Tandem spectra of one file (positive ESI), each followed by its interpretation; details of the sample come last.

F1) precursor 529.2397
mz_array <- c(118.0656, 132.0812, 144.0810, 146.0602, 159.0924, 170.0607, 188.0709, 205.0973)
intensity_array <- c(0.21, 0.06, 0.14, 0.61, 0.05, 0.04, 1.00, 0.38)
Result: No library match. Ranked ion formulas (unconfirmed): C24H37N2O11+ 0.32. Low-mass fragments fit 144.0810 C10H10N+, 132.0812 C9H10N+, 118.0656 C8H8N+. CE 27.5.

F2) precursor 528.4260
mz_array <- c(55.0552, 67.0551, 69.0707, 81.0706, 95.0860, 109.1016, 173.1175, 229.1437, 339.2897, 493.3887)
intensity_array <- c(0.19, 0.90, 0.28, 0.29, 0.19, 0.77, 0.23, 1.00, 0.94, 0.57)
ann <- c("C4H7+", "C5H7+", "C5H9+", "C6H9+", "C7H11+", "C8H13+", "C9H17O3+", "C12H21O4+", "C21H39O3+", "C30H53O5+ (loss of H2O + NH3)")
Result: Likely formula C30H54O6 ([M+NH4]+, ion C30H58NO6+). Likely class: Glycerolipids. CE 27.5.

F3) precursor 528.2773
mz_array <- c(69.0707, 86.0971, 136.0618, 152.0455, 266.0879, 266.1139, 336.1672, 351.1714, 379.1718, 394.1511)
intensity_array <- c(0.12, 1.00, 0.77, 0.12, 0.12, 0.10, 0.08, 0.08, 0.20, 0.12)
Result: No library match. No confident formula. Low-mass fragments fit 152.0455 C6H6N3O2+, 136.0618 C5H6N5+, 86.0971 C5H12N+. Possible markers: 136.0618 (protonated adenine), 86.0971 (leucine or isoleucine immonium). CE 27.5.

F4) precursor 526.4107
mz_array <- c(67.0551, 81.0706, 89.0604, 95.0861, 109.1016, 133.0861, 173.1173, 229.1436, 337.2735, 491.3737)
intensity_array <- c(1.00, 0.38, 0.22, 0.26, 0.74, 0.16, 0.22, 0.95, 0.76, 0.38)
ann <- c("C5H7+", "C6H9+", NA, "C7H11+", "C8H13+", NA, "C9H17O3+", "C12H21O4+", NA, "C30H51O5+ (loss of H2O + NH3)")
Result: Tentative composition C30H56NO6+. CE 27.5.

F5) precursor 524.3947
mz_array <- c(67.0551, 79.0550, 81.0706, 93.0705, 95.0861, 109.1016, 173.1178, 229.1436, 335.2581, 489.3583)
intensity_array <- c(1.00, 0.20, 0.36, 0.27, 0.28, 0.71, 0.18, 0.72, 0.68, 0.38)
ann <- c("C5H7+", "C6H7+", "C6H9+", "C7H9+", "C7H11+", "C8H13+", "C9H17O3+", "C12H21O4+", "C21H35O3+", "C30H49O5+ (loss of H2O + NH3)")
Result: Tentative composition C30H54NO6+. CE 27.5.

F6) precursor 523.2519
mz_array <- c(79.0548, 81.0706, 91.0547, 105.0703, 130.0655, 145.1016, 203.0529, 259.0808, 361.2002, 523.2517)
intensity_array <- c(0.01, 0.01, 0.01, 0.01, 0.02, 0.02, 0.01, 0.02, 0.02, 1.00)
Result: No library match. No confident formula. Mass differences fit C6H10O5 to 361.2002. Low-mass fragments fit 145.1016 C11H13+, 130.0655 C9H8N+, 105.0703 C8H9+, 91.0547 C7H7+, 79.0548 C6H7+. Possible markers: 130.0655 (indole methylene), 91.0547 (benzyl or tropylium). CE 27.5.

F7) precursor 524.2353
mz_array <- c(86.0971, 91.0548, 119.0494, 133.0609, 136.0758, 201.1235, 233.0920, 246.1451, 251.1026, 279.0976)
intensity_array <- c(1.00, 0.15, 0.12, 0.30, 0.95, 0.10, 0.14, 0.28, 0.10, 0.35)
ann <- c("C5H12N+", "C7H7+", "C8H7O+", "C4H9N2O3+", "C8H10NO+", "C9H17N2O3+", "C12H13N2O3+", "C10H20N3O4+", "C12H15N2O4+", "C13H15N2O5+")
Result: [M+H]+ of C23H33N5O9; a weak lead is CC(C)CC(NC(=O)C(N)Cc1ccc(O)cc1)C(=O)NC(CC(=O)O)C(=O)NC(CC(N)=O)C(=O)O or something close to it. Likely class: Polypeptides. CE 27.5.

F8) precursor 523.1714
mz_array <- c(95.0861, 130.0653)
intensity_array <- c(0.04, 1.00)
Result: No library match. Ranked ion formulas (unconfirmed): C27H27N2O9+ 0.63. If right, neutral C27H26N2O9, [M+H]+. If C27H27N2O9+: peaks explained: 130.0653 C9H8N+, 95.0861 C7H11+. CE 27.5.

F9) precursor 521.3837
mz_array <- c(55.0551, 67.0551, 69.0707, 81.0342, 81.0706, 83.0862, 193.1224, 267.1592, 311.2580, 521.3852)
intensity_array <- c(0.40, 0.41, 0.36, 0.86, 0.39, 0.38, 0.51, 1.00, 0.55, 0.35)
ann <- c("C4H7+", "C5H7+", "C5H9+", "C5H5O+", "C6H9+", "C6H11+", "C12H17O2+", "C15H23O4+", "C19H35O3+", "C31H53O6+ precursor")
Result: Likely formula C31H52O6 ([M+H]+, ion C31H53O6+). CE 27.5.

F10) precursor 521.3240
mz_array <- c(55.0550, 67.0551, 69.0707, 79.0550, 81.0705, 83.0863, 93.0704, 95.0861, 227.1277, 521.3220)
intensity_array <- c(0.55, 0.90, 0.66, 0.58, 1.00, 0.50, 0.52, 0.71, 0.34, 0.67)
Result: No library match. No confident formula. Low-mass fragments fit 95.0861 C7H11+, 93.0704 C7H9+, 81.0705 C6H9+. CE 27.5.

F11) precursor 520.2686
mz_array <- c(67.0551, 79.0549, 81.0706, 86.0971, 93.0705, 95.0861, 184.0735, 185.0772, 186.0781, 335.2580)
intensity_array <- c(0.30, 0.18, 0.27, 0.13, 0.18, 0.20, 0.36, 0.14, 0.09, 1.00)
ann <- c("C5H7+", "C6H7+", "C6H9+", "C5H12N+", "C7H9+", "C7H11+", "C5H15NO4P+", NA, NA, "C21H35O3+")
Result: Tentatively the lipid LPS 18:3 (C24H42NO9P, [M+H]+). CE 27.5.

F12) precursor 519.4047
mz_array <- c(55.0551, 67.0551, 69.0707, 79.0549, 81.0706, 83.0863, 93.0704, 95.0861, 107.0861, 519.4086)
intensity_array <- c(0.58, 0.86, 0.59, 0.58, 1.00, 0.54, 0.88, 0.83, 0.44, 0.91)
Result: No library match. No confident formula. Low-mass fragments fit 107.0861 C8H11+, 95.0861 C7H11+, 93.0704 C7H9+. CE 27.5.

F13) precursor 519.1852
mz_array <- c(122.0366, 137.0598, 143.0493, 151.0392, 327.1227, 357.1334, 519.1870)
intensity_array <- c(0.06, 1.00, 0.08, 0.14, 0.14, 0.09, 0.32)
ann <- c(NA, "C8H9O2+", "C10H7O+", "C8H7O3+", "C19H19O5+", "C20H21O6+", "C26H31O11+ precursor")
Result: [M+H-H2O]+ of C26H32O12; a weak lead is 8-Hydroxypinoresinol 4'-glucoside, COc1cc(C2OCC3C(c4ccc(OC5OC(CO)C(O)C(O)C5O)c(OC)c4)OCC23O)ccc1O or something close to it. CE 27.5.
Structure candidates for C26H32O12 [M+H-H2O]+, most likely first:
  1-Hydroxypinoresinol 1-O-glucoside, COc1cc(C2OCC3(OC4OC(CO)C(O)C(O)C4O)C(c4ccc(O)c(OC)c4)OCC23)ccc1O (0.07)
  8-Hydroxypinoresinol 4'-glucoside, COc1cc(C2OCC3C(c4ccc(OC5OC(CO)C(O)C(O)C5O)c(OC)c4)OCC23O)ccc1O (0.06)
  not listed (0.87)

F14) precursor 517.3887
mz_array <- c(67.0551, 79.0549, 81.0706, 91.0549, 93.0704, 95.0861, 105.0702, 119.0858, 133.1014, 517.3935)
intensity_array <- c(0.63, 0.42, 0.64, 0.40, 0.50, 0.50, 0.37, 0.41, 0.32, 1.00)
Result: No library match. No confident formula. Low-mass fragments fit 133.1014 C10H13+, 119.0858 C9H11+, 105.0702 C8H9+, 95.0861 C7H11+, 93.0704 C7H9+, 91.0549 C7H7+. Possible markers: 91.0549 (benzyl or tropylium). CE 27.5.

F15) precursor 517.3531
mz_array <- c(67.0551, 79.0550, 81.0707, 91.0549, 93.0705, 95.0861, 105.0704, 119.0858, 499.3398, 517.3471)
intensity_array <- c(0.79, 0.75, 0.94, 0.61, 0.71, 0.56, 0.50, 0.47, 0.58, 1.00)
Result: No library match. No confident formula. Low-mass fragments fit 119.0858 C9H11+, 105.0704 C8H9+, 95.0861 C7H11+, 93.0705 C7H9+, 91.0549 C7H7+. Possible markers: 91.0549 (benzyl or tropylium). CE 27.5.

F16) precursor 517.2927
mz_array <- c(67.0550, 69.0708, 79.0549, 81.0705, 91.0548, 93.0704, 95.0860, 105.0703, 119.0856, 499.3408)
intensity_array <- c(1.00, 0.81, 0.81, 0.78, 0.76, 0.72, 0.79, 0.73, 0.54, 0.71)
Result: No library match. No confident formula. Low-mass fragments fit 119.0856 C9H11+, 105.0703 C8H9+, 95.0860 C7H11+, 93.0704 C7H9+, 91.0548 C7H7+, 81.0705 C6H9+. Possible markers: 91.0548 (benzyl or tropylium). CE 27.5.

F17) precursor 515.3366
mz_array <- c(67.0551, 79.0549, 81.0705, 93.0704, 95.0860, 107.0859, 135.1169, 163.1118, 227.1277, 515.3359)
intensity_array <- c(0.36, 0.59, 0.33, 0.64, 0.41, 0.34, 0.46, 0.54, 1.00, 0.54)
ann <- c("C5H7+", "C6H7+", "C6H9+", "C7H9+", "C7H11+", "C8H11+", "C10H15+", "C11H15O+", "C12H19O4+", "C31H47O6+ precursor")
Result: Tentative composition C31H47O6+. CE 27.5.

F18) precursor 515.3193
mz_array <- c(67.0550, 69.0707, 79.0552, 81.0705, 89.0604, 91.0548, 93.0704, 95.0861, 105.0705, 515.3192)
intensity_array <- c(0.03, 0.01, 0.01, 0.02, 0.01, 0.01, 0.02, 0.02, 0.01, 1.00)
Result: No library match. No confident formula. Low-mass fragments fit 105.0705 C8H9+, 95.0861 C7H11+, 93.0704 C7H9+, 91.0548 C7H7+, 89.0604 C4H9O2+, 81.0705 C6H9+. Possible markers: 91.0548 (benzyl or tropylium), 89.0604 (polyethylene glycol unit). CE 27.5.

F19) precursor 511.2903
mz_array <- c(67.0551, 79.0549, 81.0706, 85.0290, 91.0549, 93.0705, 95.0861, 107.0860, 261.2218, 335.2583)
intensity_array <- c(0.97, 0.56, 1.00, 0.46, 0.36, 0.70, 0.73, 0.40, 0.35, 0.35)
ann <- c("C5H7+", "C6H7+", "C6H9+", "C4H5O2+", "C7H7+", "C7H9+", "C7H11+", "C8H11+", "C18H29O+", "C21H35O3+")
Result: Tentative composition C27H43O9+. CE 27.5.

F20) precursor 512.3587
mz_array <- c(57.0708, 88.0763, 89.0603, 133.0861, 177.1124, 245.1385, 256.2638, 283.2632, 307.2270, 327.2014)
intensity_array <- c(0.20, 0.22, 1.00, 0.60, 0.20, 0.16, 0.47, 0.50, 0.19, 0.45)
ann <- c("C4H9+", "C4H10NO+", NA, NA, NA, "C12H21O5+", "C16H34NO+", "C18H35O2+", "C19H31O3+", NA)
Result: Tentative composition C28H50NO7+. CE 27.5.

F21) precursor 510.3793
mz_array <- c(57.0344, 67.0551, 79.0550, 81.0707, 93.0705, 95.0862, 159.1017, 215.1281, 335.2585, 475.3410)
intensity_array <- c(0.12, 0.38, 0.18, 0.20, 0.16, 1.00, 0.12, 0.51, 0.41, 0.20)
ann <- c("C3H5O+", "C5H7+", "C6H7+", "C6H9+", "C7H9+", "C7H11+", "C8H15O3+", "C11H19O4+", "C21H35O3+", NA)
Result: Tentative composition C29H52NO6+. CE 27.5.

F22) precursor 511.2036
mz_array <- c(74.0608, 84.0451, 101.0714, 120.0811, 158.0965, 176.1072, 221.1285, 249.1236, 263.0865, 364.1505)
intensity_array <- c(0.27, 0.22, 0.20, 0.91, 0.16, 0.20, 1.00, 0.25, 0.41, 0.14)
ann <- c("C3H8NO+", "C4H6NO+", "C4H9N2O+", "C8H10N+", "C11H12N+", "C11H14NO+", "C12H17N2O2+", "C13H17N2O3+", NA, "C17H22N3O6+")
Result: Likely formula C22H30N4O10 ([M+H]+, ion C22H31N4O10+). CE 27.5.
Structure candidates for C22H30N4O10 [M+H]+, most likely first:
  CC(O)C(N)C(=O)NC(Cc1ccccc1)C(=O)NC(CC(=O)O)C(=O)NC(CCC(=O)O)C(=O)O (in silico) (0.08)
  CC(O)C(N)C(=O)NC(Cc1ccccc1)C(=O)NC(CCC(=O)O)C(=O)NC(CC(=O)O)C(=O)O (in silico) (0.05)
  not listed (0.87)

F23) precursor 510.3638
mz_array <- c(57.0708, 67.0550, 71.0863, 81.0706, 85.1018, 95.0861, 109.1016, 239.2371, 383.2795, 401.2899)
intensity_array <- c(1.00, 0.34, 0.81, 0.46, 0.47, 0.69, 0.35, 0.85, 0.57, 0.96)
ann <- c("C4H9+", "C5H7+", "C5H11+", "C6H9+", "C6H13+", "C7H11+", "C8H13+", "C16H31O+", "C22H39O5+", "C22H41O6+")
Result: [M+NH4]+ of C25H48O9; a weak lead is CCCCCCCCCCCCCCCC(=O)OCC1OC(OCC(O)CO)C(O)C(O)C1O or something close to it. CE 27.5.
Structure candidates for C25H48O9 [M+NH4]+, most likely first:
  CCCCCCCCCCCCCCCC(=O)OCC1OC(OCC(O)CO)C(O)C(O)C1O (0.23)
  not listed (0.77)

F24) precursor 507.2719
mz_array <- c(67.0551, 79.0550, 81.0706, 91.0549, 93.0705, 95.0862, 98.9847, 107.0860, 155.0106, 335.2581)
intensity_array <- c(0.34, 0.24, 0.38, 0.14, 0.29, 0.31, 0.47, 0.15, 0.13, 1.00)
ann <- c("C5H7+", "C6H7+", "C6H9+", "C7H7+", "C7H9+", "C7H11+", "H4O4P+", "C8H11+", "C3H8O5P+", "C21H35O3+")
Result: Likely the lipid LPG 18:3 (C24H43O9P, [M+H]+). CE 27.5.

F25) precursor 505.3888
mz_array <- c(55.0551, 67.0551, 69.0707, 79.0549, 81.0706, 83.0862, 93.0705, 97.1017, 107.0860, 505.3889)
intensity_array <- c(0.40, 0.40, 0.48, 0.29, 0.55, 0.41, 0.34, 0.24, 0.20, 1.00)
ann <- c("C4H7+", "C5H7+", "C5H9+", "C6H7+", "C6H9+", "C6H11+", "C7H9+", "C7H13+", "C8H11+", "C31H53O5+ precursor")
Result: Tentative composition C31H53O5+. CE 27.5.

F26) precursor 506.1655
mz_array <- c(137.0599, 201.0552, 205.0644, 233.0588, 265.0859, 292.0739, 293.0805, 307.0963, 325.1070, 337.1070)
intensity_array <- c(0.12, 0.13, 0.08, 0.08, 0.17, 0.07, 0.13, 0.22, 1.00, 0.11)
ann <- c("C8H9O2+", "C12H9O3+", "C15H9O+", NA, "C17H13O3+", NA, NA, "C19H15O4+", "C19H17O5+", "C20H17O5+")
Result: [M+NH4]+ of C24H24O11, probably COc1cc(C2Oc3c(OC)cc(C=CC(=O)OC(CC(=O)O)C(=O)O)cc3C2CO)ccc1O. CE 27.5.
Structure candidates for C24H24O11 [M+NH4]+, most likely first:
  COc1cc(C2Oc3c(OC)cc(C=CC(=O)OC(CC(=O)O)C(=O)O)cc3C2CO)ccc1O (0.72)
  not listed (0.28)

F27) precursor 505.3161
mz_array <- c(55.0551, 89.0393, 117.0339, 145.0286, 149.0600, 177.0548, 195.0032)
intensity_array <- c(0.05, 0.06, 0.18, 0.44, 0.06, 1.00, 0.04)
ann <- c("C4H7+", "C7H5+", "C8H5O+", "C9H5O2+", "C9H9O2+", "C10H9O3+", NA)
Result: Tentative composition C29H45O7+. CE 27.5.
Structure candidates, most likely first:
  COc1cc(C=CC(=O)OCCCCCCCCCCCCCCC2C(=O)OC(C)C2O)ccc1O as [M+H]+ (in silico) (0.06)
  COc1cc(C=CC(=O)OCCCCCCCCCCCCCCCC(=O)OC(CO)CO)ccc1O as [M+H-H2O]+ (0.06)
  not listed (0.88)

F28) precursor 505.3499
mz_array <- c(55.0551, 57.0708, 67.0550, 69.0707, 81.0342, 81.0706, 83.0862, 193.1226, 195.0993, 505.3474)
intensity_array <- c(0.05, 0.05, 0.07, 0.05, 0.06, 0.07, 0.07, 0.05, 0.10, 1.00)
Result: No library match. No confident formula. CE 27.5.

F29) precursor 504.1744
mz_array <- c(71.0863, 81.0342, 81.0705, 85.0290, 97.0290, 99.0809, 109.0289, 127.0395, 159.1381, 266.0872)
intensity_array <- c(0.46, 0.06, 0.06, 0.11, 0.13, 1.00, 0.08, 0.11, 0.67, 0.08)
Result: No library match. No confident formula. Low-mass fragments fit 159.1381 C9H19O2+, 127.0395 C6H7O3+, 109.0289 C6H5O2+, 99.0809 C6H11O+, 97.0290 C5H5O2+, 85.0290 C4H5O2+, 81.0705 C6H9+. CE 27.5.

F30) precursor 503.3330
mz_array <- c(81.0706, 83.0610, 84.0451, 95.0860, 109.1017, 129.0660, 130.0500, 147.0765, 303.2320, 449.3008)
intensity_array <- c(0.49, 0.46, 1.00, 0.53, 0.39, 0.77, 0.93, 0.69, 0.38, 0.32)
ann <- c("C6H9+", "C4H7N2+", "C4H6NO+", "C7H11+", "C8H13+", "C5H9N2O2+", "C5H8NO3+", "C5H11N2O3+", NA, "C25H41N2O5+ (loss of 3 H2O)")
Result: Tentative composition C25H47N2O8+. CE 27.5.

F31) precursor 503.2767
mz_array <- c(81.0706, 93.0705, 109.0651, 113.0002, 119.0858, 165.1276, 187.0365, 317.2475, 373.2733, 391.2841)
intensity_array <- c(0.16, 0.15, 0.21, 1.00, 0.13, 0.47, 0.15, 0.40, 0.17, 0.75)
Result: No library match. Ranked ion formulas (unconfirmed): C25H44O8P+ 0.58; C30H40NaO5+ 0.09. If right, neutral C25H43O8P, [M+H]+. If C25H44O8P+: peaks explained: 391.2841 C24H39O4+, 317.2475 C21H33O2+, 187.0365 C4H12O6P+, 165.1276 C11H17O+, 119.0858 C9H11+, 113.0002 CH6O4P+, 109.0651 C7H9O+, 93.0705 C7H9+, 81.0706 C6H9+. CE 27.5.

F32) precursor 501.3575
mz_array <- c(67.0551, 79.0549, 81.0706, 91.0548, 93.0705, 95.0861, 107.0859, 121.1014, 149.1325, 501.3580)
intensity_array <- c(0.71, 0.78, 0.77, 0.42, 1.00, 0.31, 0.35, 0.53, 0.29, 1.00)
ann <- c("C5H7+", "C6H7+", "C6H9+", "C7H7+", "C7H9+", "C7H11+", "C8H11+", "C9H13+", "C11H17+", "C31H49O5+ precursor")
Result: Tentative composition C31H49O5+. CE 27.5.

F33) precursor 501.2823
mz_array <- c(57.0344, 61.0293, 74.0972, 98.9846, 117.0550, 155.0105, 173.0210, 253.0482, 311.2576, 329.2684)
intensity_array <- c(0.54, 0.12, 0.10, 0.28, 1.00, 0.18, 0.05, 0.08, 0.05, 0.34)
ann <- c("C3H5O+", "C2H5O2+", NA, "H4O4P+", "C5H9O3+", "C3H8O5P+", "C3H10O6P+", "C8H14O7P+", NA, NA)
Result: Tentatively the lipid LPG 16:0;O (C22H45O10P, [M+H]+). CE 27.5.

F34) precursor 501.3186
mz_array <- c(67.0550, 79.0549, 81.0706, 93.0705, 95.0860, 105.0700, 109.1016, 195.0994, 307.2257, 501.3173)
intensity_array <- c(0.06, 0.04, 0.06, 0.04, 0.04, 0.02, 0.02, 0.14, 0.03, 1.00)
ann <- c("C5H7+", "C6H7+", "C6H9+", "C7H9+", "C7H11+", "C8H9+", "C8H13+", "C9H16NaO3+", "C17H32NaO3+", "C28H46NaO6+ precursor")
Result: Tentative composition C28H46NaO6+. CE 27.5.

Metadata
Species named by the depositors: Raphanus sativus
MS platform: Q Exactive
Dataset: Reference metabolome of Raphanus sativus, several tissues, redundant spectra removed
